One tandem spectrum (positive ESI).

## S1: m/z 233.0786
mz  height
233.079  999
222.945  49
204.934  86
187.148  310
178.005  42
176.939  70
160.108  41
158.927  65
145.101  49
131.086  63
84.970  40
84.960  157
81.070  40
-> Ion formula probably C11H14NaO4+. This spectrum alone may not be enough to confirm it. RT = 3.4 min

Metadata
Sample origin: Mus musculus
Mass spectrometer: Q Exactive
Sample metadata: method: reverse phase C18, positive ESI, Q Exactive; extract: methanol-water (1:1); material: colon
Title: ABX 3D Mouse Plates 1-16
Tags: 3DMouse
